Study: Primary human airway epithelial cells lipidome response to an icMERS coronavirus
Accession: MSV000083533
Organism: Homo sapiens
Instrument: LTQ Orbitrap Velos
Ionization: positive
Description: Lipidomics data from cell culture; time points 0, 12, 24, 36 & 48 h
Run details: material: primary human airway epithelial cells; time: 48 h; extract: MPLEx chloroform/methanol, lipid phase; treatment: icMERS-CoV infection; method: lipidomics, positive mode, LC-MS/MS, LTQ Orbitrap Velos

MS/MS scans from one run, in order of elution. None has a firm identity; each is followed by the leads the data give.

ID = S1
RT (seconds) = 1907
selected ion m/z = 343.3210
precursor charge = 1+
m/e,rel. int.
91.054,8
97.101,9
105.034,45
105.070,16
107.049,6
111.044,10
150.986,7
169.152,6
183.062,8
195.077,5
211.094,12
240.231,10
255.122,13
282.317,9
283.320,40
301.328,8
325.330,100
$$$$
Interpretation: Best ion formula, uncertain: C21H43O3+. A better scan would help confirm this.

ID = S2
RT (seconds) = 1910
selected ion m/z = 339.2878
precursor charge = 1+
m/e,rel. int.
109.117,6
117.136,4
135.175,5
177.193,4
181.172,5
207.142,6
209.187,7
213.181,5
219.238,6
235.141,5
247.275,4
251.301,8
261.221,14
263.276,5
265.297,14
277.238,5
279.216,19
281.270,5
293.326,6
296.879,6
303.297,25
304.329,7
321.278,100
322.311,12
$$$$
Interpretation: Composition C21H39O3+; not identified further. A better scan would help confirm this. Confidence 0.96.
Peak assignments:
  321.278: C21H37O2+ loss of H2O
  261.221: C18H29O+ loss of C3H10O2

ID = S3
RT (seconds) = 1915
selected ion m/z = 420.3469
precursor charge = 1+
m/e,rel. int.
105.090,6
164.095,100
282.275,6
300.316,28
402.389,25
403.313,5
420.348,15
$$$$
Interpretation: Composition C26H46NO3+; not identified further. A better scan would help confirm this. Much of the strong signal is not assigned to this ion.

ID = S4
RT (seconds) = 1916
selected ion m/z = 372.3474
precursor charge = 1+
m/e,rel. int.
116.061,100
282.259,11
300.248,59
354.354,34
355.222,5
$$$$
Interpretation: Best ion formula, uncertain: C22H46NO3+.

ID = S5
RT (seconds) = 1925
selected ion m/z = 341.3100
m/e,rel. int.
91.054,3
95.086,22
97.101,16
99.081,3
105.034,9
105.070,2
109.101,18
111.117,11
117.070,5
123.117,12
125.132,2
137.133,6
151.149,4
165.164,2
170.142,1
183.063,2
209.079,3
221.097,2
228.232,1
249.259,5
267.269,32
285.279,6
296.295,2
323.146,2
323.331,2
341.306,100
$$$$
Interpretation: By mass alone: 137.133 C10H17+, 125.132 C9H17+, 123.117 C9H15+, 117.070 C9H9+, 111.117 C8H15+, 109.101 C8H13+, 105.070 C8H9+, 99.081 C6H11O+, 97.101 C7H13+, 95.086 C7H11+, 91.054 C7H7+. No formula scored well. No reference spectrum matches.

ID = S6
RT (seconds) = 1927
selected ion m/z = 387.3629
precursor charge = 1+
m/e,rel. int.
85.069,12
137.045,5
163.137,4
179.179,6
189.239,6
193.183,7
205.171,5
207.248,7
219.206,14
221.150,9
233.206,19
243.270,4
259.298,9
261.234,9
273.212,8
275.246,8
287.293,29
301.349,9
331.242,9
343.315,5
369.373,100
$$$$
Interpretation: Composition C27H47O+; not identified further. A better scan would help confirm this. Much of the strong signal is not assigned to this ion.

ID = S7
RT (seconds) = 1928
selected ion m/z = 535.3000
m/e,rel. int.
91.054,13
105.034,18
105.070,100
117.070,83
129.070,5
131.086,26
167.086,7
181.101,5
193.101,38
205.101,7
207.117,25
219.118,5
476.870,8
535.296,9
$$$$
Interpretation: By mass alone: 131.086 C10H11+, 129.070 C10H9+, 117.070 C9H9+, 105.070 C8H9+, 91.054 C7H7+. Formula candidates: C40H39O+, score 0.21. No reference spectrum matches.

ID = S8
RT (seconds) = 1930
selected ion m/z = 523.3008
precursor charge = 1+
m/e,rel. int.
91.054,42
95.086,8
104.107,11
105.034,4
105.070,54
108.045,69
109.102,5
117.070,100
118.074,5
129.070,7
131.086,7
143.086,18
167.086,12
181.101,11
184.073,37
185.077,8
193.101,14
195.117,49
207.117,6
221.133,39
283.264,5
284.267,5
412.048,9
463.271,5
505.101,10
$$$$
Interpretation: By mass alone: 143.086 C11H11+, 131.086 C10H11+, 129.070 C10H9+, 117.070 C9H9+, 108.045 C6H6NO+, 105.070 C8H9+, 104.107 C5H14NO+, 95.086 C7H11+, 91.054 C7H7+. Commonly read as 91.054 (benzyl or tropylium), though other structures fit. Formula candidates: C27H43N2O8+, score 0.21. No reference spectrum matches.

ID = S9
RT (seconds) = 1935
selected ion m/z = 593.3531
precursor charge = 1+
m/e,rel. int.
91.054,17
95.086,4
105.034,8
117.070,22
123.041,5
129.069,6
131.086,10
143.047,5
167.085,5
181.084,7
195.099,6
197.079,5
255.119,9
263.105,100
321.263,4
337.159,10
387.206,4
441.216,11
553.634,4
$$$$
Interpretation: By mass alone: 131.086 C10H11+, 129.069 C10H9+, 117.070 C9H9+, 91.054 C7H7+. Commonly read as 91.054 (benzyl or tropylium), though other structures fit. No formula scored well. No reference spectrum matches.

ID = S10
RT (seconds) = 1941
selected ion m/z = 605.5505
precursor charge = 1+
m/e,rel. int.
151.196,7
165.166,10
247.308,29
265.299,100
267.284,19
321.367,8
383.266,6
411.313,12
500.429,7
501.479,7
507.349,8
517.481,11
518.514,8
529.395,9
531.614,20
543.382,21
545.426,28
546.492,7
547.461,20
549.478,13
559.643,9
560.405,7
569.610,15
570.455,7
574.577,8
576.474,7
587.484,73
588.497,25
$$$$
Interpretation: Composition C39H73O4+; not identified further. A better scan would help confirm this.

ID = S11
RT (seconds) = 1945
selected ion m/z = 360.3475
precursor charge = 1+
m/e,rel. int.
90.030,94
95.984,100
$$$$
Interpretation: Best ion formula, uncertain: C21H46NO3+. A better scan would help confirm this.

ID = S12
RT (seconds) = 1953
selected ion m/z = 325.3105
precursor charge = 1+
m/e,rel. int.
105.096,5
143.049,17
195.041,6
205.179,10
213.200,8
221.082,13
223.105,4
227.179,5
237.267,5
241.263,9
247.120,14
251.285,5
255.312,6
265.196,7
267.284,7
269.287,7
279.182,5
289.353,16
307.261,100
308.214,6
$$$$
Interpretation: Composition C21H41O2+; not identified further. A better scan would help confirm this. Much of the strong signal is not assigned to this ion.

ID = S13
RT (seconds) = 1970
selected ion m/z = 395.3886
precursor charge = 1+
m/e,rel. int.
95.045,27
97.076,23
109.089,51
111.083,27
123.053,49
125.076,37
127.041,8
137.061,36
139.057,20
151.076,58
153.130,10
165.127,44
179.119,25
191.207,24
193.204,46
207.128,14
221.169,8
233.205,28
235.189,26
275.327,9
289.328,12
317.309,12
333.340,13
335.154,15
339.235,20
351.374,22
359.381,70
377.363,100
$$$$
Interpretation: Composition C26H51O2+; not identified further. A better scan would help confirm this. Much of the strong signal is not assigned to this ion.

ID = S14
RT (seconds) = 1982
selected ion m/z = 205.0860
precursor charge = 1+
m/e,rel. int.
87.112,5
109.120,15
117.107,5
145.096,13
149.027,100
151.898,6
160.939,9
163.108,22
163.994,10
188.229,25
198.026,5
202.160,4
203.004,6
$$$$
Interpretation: Best ion formula, uncertain: C12H13O3+. This spectrum alone may not be enough to confirm it. Much of the strong signal is not assigned to this ion.

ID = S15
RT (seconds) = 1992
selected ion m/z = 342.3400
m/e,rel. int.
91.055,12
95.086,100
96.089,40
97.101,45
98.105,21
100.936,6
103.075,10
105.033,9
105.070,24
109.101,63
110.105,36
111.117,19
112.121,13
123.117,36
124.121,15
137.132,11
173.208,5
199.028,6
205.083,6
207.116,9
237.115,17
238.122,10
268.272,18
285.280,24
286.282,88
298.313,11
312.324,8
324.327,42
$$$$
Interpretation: By mass alone: 137.132 C10H17+, 123.117 C9H15+, 111.117 C8H15+, 109.101 C8H13+, 105.070 C8H9+, 97.101 C7H13+, 95.086 C7H11+, 91.055 C7H7+. No formula scored well. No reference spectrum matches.

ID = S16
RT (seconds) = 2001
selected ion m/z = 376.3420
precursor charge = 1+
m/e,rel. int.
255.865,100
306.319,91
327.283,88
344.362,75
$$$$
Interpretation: Best ion formula, uncertain: C21H46NO4+. A better scan would help confirm this.

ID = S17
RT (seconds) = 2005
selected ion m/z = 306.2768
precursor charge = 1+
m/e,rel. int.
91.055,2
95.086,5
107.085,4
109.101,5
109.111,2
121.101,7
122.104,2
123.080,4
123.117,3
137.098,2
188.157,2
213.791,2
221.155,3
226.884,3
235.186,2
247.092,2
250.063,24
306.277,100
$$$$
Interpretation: By mass alone: 95.086 C7H11+, 91.055 C7H7+. No formula scored well. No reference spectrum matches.

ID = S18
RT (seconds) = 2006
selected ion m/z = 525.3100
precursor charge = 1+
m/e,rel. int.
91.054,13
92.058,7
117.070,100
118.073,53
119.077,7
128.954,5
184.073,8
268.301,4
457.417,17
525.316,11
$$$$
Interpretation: By mass alone: 117.070 C9H9+, 91.054 C7H7+. No formula scored well. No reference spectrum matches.

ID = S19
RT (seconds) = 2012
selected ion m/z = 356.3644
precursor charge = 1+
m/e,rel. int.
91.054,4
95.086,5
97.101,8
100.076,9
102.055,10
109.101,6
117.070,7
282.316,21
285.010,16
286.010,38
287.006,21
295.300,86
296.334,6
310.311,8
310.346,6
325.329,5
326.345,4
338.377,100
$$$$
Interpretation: By mass alone: 117.070 C9H9+, 109.101 C8H13+, 102.055 C4H8NO2+, 97.101 C7H13+, 95.086 C7H11+. No formula scored well. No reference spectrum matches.
